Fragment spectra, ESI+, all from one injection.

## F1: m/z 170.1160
58.0647; 1000 C3H8N+
68.0485; 94 C4H6N+
78.9971; 165
86.0178; 102
88.9811; 431
96.0442; 96 C5H6NO+ (loss of C4H10O)
96.0803; 121 C6H10N+ (loss of C3H6O2)
98.0602; 458 C5H8NO+ (loss of C4H8O)
98.0964; 221 C6H12N+ (loss of C3H4O2)
99.0668; 55
99.0805; 70 C6H11O+ (loss of C3H5NO)
102.0135; 61
130.0082; 106
156.1394; 245
Best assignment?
Ion C9H16NO2+, likely [M+H]+ of C9H15NO2; structure open. Retention time: 4.5 min.

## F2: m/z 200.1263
58.0642; 187 C3H8N+
59.0680; 99
70.0649; 210 C4H8N+
79.0534; 114 C6H7+
83.0132; 123 C4H3O2+
97.0654; 249 C6H9O+
107.0481; 125
115.9798; 117
117.9799; 119
118.9808; 159
125.0599; 1000 C7H9O2+ (loss of C3H9NO)
138.0910; 359 C8H12NO+ (loss of C2H6O2)
139.0997; 126
182.1195; 287
What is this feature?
Ion C10H18NO3+, likely [M+H]+ of C10H17NO3; structure open. Retention time: 4.9 min.

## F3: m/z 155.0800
55.0540; 47 C4H7+
56.9644; 137
58.0648; 849 C3H8N+ (loss of C4H3NO2)
59.0631; 47
70.0649; 1000 C4H8N+ (loss of C3H3NO2)
72.9373; 169
72.9860; 45
82.0653; 221 C5H8N+ (loss of C2H3NO2)
85.0392; 50 C3H5N2O+ (loss of C4H6O)
98.9843; 49
99.0919; 105 C5H11N2+ (loss of C2O2)
115.0856; 48
127.0875; 157 C6H11N2O+ (loss of CO)
155.0814; 281 C7H11N2O2+ precursor
Which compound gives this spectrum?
The ion is C7H11N2O2+. This scan alone may not settle the call. Retention time: 5.3 min.
Chance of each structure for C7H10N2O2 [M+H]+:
  Cyclo-prolylglycine, O=C1NCC(=O)N2CCCC12 (0.31)
  3-prop-2-enylpiperazine-2,5-dione, C=CCC1NC(=O)CNC1=O (0.05)
  3-propan-2-ylidenepiperazine-2,5-dione, CC(C)=C1NC(=O)CNC1=O (0.03)
  something else (0.61)

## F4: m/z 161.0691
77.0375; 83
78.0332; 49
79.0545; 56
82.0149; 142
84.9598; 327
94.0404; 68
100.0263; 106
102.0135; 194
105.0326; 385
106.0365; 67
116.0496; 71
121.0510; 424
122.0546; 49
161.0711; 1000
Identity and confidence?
Mass differences fit CH3NO to 116.0496. Small ions: 121.0510 C5H5N4+, 116.0496 C8H6N+, 79.0545 C6H7+, 78.0332 C5H4N+. Retention time: 5.4 min.

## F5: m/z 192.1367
58.0650; 889 C3H8N+
66.0187; 170
72.9373; 655
87.0432; 269
91.0541; 129 C7H7+
107.0859; 441 C8H11+ (loss of C4H7NO)
108.0811; 299 C7H10N+ (loss of C5H8O)
110.0083; 125
113.9639; 583
134.0965; 746 C9H12N+ (loss of C3H6O)
135.0440; 429
135.0806; 1000 C9H11O+ (loss of C3H7N)
136.0841; 120
192.1391; 852 C12H18NO+ precursor
What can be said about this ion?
Ion C12H18NO+, likely [M+H]+ of C12H17NO; structure open. Retention time: 6.0 min.

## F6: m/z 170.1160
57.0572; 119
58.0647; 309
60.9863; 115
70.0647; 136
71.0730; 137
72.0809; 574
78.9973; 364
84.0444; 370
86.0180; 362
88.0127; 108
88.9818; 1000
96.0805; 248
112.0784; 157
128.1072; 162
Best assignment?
Ion formula probably C9H16NO2+. Some main peaks are unassigned, so the spectrum may be mixed. Retention time: 6.1 min.

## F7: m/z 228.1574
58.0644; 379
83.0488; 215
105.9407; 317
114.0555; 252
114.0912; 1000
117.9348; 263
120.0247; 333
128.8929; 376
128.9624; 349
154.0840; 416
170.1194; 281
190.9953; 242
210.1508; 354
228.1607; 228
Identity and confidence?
Ion C12H22NO3+, likely [M+H]+ of C12H21NO3; structure open. Retention time: 6.1 min.

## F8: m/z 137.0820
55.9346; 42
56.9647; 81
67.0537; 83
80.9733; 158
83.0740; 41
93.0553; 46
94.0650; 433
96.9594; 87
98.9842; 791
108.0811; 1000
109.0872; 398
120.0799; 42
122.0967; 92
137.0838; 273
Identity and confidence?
Small ions: 108.0811 C7H10N+, 94.0650 C6H8N+, 67.0537 C5H7+. Retention time: 6.8 min.

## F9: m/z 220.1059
93.0709; 49 C7H9+
97.9686; 230
125.0946; 48
148.0755; 44 C9H10NO+ (loss of C2H4N2O)
175.0866; 57 C10H11N2O+ (loss of CH3NO)
176.0707; 126 C10H10NO2+ (loss of CH4N2)
203.0816; 1000 C11H11N2O2+ (loss of NH3)
204.0846; 180
205.0862; 56
220.1085; 118 C11H14N3O2+ precursor
Which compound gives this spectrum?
Ion C11H14N3O2+, likely [M+H]+ of C11H13N3O2; structure open. Retention time: 7.1 min.

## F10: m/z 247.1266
56.0487; 50 C3H6N+
72.0810; 1000 C4H10N+
84.0446; 510 C4H6NO+
85.0478; 42
107.0852; 44 C8H11+
118.0864; 177 C5H12NO2+
130.0487; 62
156.1033; 80
184.0968; 188 C9H14NO3+ (loss of CH5NO2)
Best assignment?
Tentatively gamma-glutamylvaline, CC(C)C(NC(=O)CCC(N)C(=O)O)C(=O)O (C10H18N2O5, [M+H]+). Class: Carboxylic acids and derivatives. Retention time: 7.2 min.
Chance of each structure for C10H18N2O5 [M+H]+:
  gamma-glutamylvaline, CC(C)C(NC(=O)CCC(N)C(=O)O)C(=O)O (0.69)
  2-amino-5-[[(1S)-1-carboxybutyl]amino]-5-oxopentanoic acid, CCCC(NC(=O)CCC(N)C(=O)O)C(=O)O (0.04)
  something else (0.27)

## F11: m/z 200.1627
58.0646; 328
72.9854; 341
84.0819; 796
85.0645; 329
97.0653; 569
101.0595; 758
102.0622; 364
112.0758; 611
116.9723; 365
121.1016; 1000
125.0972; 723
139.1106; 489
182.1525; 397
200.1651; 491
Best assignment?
Ion C11H22NO2+, likely [M+H]+ of C11H21NO2; structure open. Retention time: 7.4 min.

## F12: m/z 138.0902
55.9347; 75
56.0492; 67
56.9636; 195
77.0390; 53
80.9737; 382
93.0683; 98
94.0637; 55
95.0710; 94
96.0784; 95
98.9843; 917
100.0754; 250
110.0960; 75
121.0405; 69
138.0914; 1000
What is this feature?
Ion formula probably C8H12NO+. Some main peaks are unassigned, so the spectrum may be mixed. Retention time: 7.5 min.

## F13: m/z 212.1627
58.0644; 68 C3H8N+
59.0485; 137 C3H7O+
88.9528; 43
97.0652; 51 C6H9O+
110.0968; 113 C7H12N+
112.0751; 91 C6H10NO+
121.0885; 743 C8H11N+•
136.1124; 1000 C9H14N+ (loss of C3H8O2)
137.1171; 68
138.0917; 193 C8H12NO+ (loss of C4H10O)
152.1075; 105 C9H14NO+ (loss of C3H8O)
154.1230; 337 C9H16NO+ (loss of C3H6O)
Best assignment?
Ion C12H22NO2+, likely [M+H]+ of C12H21NO2; structure open. Retention time: 7.6 min.

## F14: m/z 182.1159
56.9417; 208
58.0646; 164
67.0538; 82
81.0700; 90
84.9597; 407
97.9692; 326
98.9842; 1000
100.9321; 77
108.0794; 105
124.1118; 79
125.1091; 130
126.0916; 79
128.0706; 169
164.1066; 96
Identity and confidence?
Ion C10H16NO2+, likely [M+H]+ of C10H15NO2; structure open. Some main peaks are unassigned, so the spectrum may be mixed. Retention time: 7.6 min.

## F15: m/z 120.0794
51.0222; 92 C4H3+ (loss of C4H7N)
56.9644; 170
67.0285; 101
77.0383; 363 C6H5+ (loss of C2H5N)
78.0431; 71
91.0545; 208 C7H7+ (loss of CH3N)
92.0572; 86
93.0709; 127
94.0401; 476
95.0427; 54
103.0545; 1000 C8H7+ (loss of NH3)
107.0743; 61
118.0633; 62
120.0808; 441 C8H10N+ precursor
Identity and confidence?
The ion is C8H10N+. This scan alone may not settle the call. Retention time: 7.8 min.

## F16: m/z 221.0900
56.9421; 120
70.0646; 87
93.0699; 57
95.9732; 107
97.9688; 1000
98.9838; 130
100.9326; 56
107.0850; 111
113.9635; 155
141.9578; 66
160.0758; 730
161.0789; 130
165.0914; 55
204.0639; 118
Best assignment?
Ion C11H13N2O3+, likely [M+H]+ of C11H12N2O3; structure open. Some main peaks are unassigned, so the spectrum may be mixed. Retention time: 7.8 min.

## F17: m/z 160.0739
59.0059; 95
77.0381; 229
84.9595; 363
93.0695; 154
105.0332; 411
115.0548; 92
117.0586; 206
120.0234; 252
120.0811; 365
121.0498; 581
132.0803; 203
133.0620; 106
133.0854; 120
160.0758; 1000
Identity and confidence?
Ion C10H10NO+, likely [M+H]+ of C10H9NO; structure open. Retention time: 7.8 min.

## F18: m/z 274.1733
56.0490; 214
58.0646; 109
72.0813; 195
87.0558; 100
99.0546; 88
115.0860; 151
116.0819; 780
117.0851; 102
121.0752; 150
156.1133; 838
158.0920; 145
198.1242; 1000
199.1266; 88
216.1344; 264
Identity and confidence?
Small ions: 72.0813 C4H10N+, 58.0646 C3H8N+, 56.0490 C3H6N+. Candidate ion formulas, none certain: C12H24N3O4+ (score 0.43, explains 81%). Retention time: 8.1 min.

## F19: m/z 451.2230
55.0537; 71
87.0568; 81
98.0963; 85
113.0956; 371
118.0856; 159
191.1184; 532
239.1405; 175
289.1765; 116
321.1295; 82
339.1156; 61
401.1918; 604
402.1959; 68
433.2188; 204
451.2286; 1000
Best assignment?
Small ions: 118.0856 C5H12NO2+, 98.0963 C6H12N+, 55.0537 C4H7+. Retention time: 8.2 min.

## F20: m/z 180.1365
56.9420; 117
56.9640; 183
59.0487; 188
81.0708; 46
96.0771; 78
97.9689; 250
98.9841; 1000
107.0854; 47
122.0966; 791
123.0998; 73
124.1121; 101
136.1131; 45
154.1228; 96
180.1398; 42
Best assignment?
Ion formula probably C11H18NO+. Some main peaks are unassigned, so the spectrum may be mixed. Retention time: 8.3 min.

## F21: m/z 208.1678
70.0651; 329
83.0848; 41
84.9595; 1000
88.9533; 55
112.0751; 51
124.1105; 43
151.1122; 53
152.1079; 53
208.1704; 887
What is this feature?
Ion C13H22NO+, likely [M+H]+ of C13H21NO; structure open. Retention time: 8.3 min.

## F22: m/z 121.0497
52.0171; 23
53.0378; 29
56.9639; 122
67.0287; 151 C3H3N2+ (loss of C2H2N2)
69.0441; 23
77.0381; 33
79.0547; 44
80.0539; 26
83.0678; 24
94.0407; 375 C4H4N3+ (loss of HCN)
94.0645; 31
107.0736; 85
109.0872; 24
121.0511; 1000 C5H5N4+ precursor
Annotation?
Tentatively Purine, c1ncc2nc[nH]c2n1 (C5H4N4, [M+H]+). Retention time: 8.5 min.
Chance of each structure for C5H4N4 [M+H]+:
  Purine, c1ncc2nc[nH]c2n1 (0.68)
  2,4,7,8-tetrazabicyclo[4.2.1]nona-1(8),2,4,6(9)-tetraene, C1=NC=Nc2cc1[nH]n2 (0.03)
  something else (0.29)

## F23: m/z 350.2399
59.0596; 43 C2H7N2+
151.1230; 157 C9H15N2+
182.1172; 20 C10H16NO2+
207.1493; 130 C12H19N2O+
227.1389; 27 C11H19N2O3+
247.1822; 23
293.1865; 173 C16H25N2O3+ (loss of C3H7N)
294.1909; 56
304.2388; 169 C18H30N3O+ (loss of CH2O2)
305.2422; 40
322.2491; 199 C18H32N3O2+ (loss of CO)
323.2510; 32
333.2173; 36 C19H29N2O3+ (loss of NH3)
350.2442; 1000 C19H32N3O3+ precursor
Which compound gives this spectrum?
Ion C19H32N3O3+, likely [M+H]+ of C19H31N3O3; structure open. Retention time: 8.9 min.

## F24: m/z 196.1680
59.0488; 590 C3H7O+
82.0651; 56 C5H8N+
93.0699; 48 C7H9+
121.1015; 424 C9H13+ (loss of C3H9NO)
122.1039; 52
138.1282; 1000 C9H16N+ (loss of C3H6O)
139.1314; 145
What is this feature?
Ion C12H22NO+, likely [M+H]+ of C12H21NO; structure open. Retention time: 9.0 min.

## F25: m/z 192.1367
55.0543; 713 C4H7+
58.0646; 1000 C3H8N+
72.9374; 877
108.0815; 520 C7H10N+ (loss of C5H8O)
109.0871; 611
110.0947; 421
113.9637; 906
124.1113; 641 C8H14N+ (loss of C4H4O)
135.1031; 376
136.1125; 589 C9H14N+ (loss of C3H4O)
138.1288; 423 C9H16N+ (loss of C3H2O)
164.1430; 823 C11H18N+ (loss of CO)
165.1463; 383
192.1392; 930 C12H18NO+ precursor
Which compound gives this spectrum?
Ion formula probably C12H18NO+. Retention time: 9.2 min.

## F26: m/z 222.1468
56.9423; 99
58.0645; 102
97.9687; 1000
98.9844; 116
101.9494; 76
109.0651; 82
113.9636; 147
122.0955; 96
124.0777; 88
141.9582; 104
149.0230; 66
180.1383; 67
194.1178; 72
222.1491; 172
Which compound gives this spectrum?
Ion formula probably C13H20NO2+. Some main peaks are unassigned, so the spectrum may be mixed. Retention time: 9.3 min.

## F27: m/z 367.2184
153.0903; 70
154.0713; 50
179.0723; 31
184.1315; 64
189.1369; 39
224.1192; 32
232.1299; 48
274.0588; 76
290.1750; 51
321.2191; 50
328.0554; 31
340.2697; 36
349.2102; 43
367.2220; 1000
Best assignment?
Mass differences fit H2O to 349.2102. Retention time: 9.4 min.

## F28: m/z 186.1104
58.0646; 456 C3H8N+
73.0645; 192 C4H9O+
81.0702; 206 C6H9+
84.0426; 200
96.0801; 136 C6H10N+ (loss of C3H6O3)
98.0601; 1000 C5H8NO+ (loss of C4H8O2)
99.0803; 187 C6H11O+ (loss of C3H5NO2)
100.0820; 101
109.0648; 218 C7H9O+ (loss of C2H7NO2)
112.0753; 159 C6H10NO+ (loss of C3H6O2)
125.0831; 111
126.0908; 122 C7H12NO+ (loss of C2H4O2)
144.0792; 102
162.1275; 320
Annotation?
Ion formula probably C9H16NO3+. Retention time: 9.7 min.

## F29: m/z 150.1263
67.0541; 124 C5H7+ (loss of C5H9N)
79.0540; 148 C6H7+ (loss of C4H9N)
94.0648; 93 C6H8N+ (loss of C4H8)
105.0700; 95 C8H9+ (loss of C2H7N)
107.0852; 148 C8H11+ (loss of C2H5N)
108.0829; 117
109.0876; 223
111.0813; 121
122.0967; 236 C8H12N+ (loss of C2H4)
124.1125; 306 C8H14N+ (loss of C2H2)
133.1022; 111 C10H13+ (loss of NH3)
135.1039; 1000 C9H13N+•
137.0838; 155
150.1281; 225 C10H16N+ precursor
Annotation?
The ion is C10H16N+. This scan alone may not settle the call. Retention time: 9.9 min.

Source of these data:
Source: Streptomyces sp.
Material: mycelium
Strain: CBMAI 2043
Project: Endophytic Streptomyces sp. CBMAI 2043
